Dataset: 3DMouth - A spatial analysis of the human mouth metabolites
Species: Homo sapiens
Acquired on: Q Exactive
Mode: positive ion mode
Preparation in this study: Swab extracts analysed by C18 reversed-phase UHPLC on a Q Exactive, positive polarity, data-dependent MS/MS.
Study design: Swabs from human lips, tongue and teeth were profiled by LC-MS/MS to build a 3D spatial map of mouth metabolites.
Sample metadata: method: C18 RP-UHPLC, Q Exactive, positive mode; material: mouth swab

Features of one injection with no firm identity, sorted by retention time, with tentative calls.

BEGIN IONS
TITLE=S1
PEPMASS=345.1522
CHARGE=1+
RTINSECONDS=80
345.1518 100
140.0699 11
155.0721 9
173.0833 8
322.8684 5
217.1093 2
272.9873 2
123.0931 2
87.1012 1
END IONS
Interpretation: Ion formula probably C14H26NaO8+. Another ion of the same compound would help confirm this.

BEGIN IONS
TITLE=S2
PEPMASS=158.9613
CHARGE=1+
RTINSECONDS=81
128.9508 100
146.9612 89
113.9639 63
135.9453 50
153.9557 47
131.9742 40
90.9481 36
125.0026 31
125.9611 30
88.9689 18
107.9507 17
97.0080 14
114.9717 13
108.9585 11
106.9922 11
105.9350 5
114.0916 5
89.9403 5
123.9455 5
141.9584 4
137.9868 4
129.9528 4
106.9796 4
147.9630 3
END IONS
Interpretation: Likely inorganic or metal-containing ion. (p = 0.80)

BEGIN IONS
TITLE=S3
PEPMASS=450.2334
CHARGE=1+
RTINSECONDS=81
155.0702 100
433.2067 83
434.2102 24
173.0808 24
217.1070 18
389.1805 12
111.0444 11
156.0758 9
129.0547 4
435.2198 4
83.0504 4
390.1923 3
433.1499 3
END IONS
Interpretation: [M+NH4]+ of C20H32O10, probably 1,4,7,14,17,20-hexaoxacyclohexacosane-8,13,21,26-tetrone, O=C1CCCCC(=O)OCCOCCOC(=O)CCCCC(=O)OCCOCCO1. Class: Carboxylic acids and derivatives. (p = 0.74).
Peak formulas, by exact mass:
  111.0444: C6H7O2+
  129.0547: C6H9O3+
  173.0808: C8H13O4+
  217.1070: C10H17O5+
  389.1805: C18H29O9+ (C2H7NO lost)
  433.2067: C20H33O10+ (NH3 lost)
Candidates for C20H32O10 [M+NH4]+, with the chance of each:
  1,4,7,14,17,20-hexaoxacyclohexacosane-8,13,21,26-tetrone, O=C1CCCCC(=O)OCCOCCOC(=O)CCCCC(=O)OCCOCCO1, p=0.74
  something else, p=0.26

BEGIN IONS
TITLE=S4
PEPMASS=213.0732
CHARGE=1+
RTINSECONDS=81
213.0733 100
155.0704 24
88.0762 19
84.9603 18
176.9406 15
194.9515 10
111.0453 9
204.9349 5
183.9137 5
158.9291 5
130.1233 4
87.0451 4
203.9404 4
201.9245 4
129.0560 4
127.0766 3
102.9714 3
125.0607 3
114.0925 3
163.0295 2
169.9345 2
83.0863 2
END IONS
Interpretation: Ion formula probably C8H14NaO5+. This scan alone may not settle the call.

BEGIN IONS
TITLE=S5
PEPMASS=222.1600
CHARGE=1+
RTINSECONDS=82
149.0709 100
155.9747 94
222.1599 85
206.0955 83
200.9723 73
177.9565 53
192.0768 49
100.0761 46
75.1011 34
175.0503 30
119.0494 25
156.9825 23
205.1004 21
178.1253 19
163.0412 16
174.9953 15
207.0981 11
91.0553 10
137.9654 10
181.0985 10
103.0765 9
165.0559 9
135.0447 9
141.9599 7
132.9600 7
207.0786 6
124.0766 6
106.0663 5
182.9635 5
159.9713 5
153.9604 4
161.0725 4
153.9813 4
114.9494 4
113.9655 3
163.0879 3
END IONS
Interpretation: C12H20N3O+; most likely C12H19N3O as [M+H]+. No structure assigned. Much of the strong signal is not assigned to this ion.

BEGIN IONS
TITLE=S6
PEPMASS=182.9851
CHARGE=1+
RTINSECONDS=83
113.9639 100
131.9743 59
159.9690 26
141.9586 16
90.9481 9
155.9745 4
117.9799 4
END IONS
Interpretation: Likely inorganic or metal-containing ion. (p = 0.80)

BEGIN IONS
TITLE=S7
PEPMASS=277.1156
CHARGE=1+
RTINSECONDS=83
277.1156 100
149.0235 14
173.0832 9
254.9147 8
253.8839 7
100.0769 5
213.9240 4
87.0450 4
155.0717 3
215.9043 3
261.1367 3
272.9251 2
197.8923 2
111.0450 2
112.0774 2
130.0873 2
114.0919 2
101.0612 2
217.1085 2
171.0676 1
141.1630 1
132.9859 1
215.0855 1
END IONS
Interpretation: Tentatively Cc1ccc(NC(=O)OCCOCCO)cc1N or a related isomer (C12H18N2O4, [M+Na]+). Class: Benzene and substituted derivatives. Another ion of the same compound would help confirm this. (p = 0.50).
Peak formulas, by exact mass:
  87.0450: C4H7O2+
  100.0769: C5H10NO+
  111.0450: C6H7O2+
  114.0919: C6H12NO+
  130.0873: C6H12NO2+
  149.0235: C8H5O3+
  171.0676: C11H9NO+•
  173.0832: C11H11NO+•
  217.1085: C11H16NNaO2+•
  277.1156: C12H18N2NaO4+ (precursor)

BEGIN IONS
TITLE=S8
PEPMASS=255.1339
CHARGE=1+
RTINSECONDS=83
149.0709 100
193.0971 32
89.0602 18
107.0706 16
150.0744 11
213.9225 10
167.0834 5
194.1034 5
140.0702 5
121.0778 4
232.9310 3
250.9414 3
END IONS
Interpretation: Tentatively Cc1ccc(NC(=O)OCCOCCO)cc1N or a related isomer (C12H18N2O4, [M+H]+). Class: Benzene and substituted derivatives. (p = 0.51).
Peak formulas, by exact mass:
  89.0602: C4H9O2+
  107.0706: C4H11O3+
  140.0702: C7H10NO2+
  149.0709: C8H9N2O+
  193.0971: C10H13N2O2+ (C2H6O2 lost)
Candidates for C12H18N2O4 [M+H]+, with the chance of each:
  Cc1ccc(NC(=O)OCCOCCO)cc1N, p=0.39
  Cc1ccc(N)cc1NC(=O)OCCOCCO, p=0.21
  Cc1c(N)cccc1NC(=O)OCCOCCO, p=0.15
  something else, p=0.25

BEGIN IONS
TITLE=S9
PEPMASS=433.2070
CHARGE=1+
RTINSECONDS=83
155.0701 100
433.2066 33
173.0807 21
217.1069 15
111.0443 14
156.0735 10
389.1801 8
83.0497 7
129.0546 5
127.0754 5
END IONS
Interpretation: [M+H]+ of C20H32O10; best candidate, uncertain: 1,4,7,14,17,20-hexaoxacyclohexacosane-8,13,21,26-tetrone, O=C1CCCCC(=O)OCCOCCOC(=O)CCCCC(=O)OCCOCCO1. Class: Carboxylic acids and derivatives. (p = 0.67).
Peak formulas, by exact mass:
  83.0497: C5H7O+
  111.0443: C6H7O2+
  127.0754: C7H11O2+
  129.0546: C6H9O3+
  173.0807: C8H13O4+
  217.1069: C10H17O5+
  389.1801: C18H29O9+ (C2H4O lost)
  433.2066: C20H33O10+ (precursor)
Candidates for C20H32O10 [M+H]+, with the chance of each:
  1,4,7,14,17,20-hexaoxacyclohexacosane-8,13,21,26-tetrone, O=C1CCCCC(=O)OCCOCCOC(=O)CCCCC(=O)OCCOCCO1, p=0.67
  something else, p=0.33

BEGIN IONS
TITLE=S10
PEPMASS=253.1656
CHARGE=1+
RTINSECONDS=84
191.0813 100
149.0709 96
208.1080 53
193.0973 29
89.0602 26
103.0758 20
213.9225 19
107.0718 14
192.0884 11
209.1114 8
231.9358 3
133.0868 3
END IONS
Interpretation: Ion formula probably C11H25O6+. This scan alone may not settle the call. Much of the strong signal is not assigned to this ion.

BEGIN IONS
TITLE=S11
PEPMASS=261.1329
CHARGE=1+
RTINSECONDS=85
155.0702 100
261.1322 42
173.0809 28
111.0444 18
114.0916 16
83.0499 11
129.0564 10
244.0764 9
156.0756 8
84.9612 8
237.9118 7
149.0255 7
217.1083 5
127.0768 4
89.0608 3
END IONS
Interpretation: Likely magnesium adduct ion: MgC12H19N3O2+. (p = 0.65)

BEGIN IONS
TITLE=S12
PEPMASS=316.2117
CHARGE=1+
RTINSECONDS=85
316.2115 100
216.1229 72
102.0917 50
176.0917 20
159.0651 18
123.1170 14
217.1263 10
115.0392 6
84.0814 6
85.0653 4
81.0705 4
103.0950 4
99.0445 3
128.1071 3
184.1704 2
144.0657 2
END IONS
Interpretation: [M+H]+ of C16H29NO5; best candidate, uncertain: COC(=O)CCC(=O)OCCN1C(C)(C)CC(O)CC1(C)C. (p = 0.64).
Peak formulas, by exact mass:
  81.0705: C6H9+
  84.0814: C5H10N+
  85.0653: C5H9O+
  99.0445: C5H7O2+
  102.0917: C5H12NO+
  115.0392: C5H7O3+
  123.1170: C9H15+
  159.0651: C7H11O4+
  176.0917: C7H14NO4+
  216.1229: C10H18NO4+
  316.2115: C16H30NO5+ (precursor)
Candidates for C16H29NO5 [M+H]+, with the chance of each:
  COC(=O)CCC(=O)OCCN1C(C)(C)CC(O)CC1(C)C, p=0.64
  C=C(CC(=O)OC)OOCCN1C(C)(C)CC(O)CC1(C)C, p=0.06
  COC(=O)CCC(=O)OCCN1C(C)(C)CCC(O)C1(C)C, p=0.03
  something else, p=0.27

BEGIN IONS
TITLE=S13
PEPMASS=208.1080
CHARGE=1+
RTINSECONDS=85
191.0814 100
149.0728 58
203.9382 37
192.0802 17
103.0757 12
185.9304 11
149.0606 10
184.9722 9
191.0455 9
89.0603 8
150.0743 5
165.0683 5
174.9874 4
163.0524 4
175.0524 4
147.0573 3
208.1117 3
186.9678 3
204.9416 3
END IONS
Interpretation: The ion is C10H14N3O2+. Much of the strong signal is not assigned to this ion.

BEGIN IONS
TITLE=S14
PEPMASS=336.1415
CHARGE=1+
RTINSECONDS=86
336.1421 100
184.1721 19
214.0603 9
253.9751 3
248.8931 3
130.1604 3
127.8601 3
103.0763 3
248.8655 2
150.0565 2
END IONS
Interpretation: Ion formula probably C16H19N5NaO2+. This scan alone may not settle the call.

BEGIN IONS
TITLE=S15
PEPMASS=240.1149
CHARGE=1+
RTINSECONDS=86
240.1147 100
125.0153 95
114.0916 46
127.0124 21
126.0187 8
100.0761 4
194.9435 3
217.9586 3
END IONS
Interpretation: Ion formula probably C13H19ClNO+. (p = 0.69).
Peak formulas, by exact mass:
  114.0916: C6H12NO+
  125.0153: C7H6Cl+
  240.1147: C13H19ClNO+ (precursor)

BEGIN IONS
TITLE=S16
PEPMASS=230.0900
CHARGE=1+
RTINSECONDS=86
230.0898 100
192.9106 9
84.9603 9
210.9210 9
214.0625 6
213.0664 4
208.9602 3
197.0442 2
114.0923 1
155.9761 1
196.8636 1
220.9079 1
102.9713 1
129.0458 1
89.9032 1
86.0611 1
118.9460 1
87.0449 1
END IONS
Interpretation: The ion is C10H13N3NaO2+. Another ion of the same compound would help confirm this.
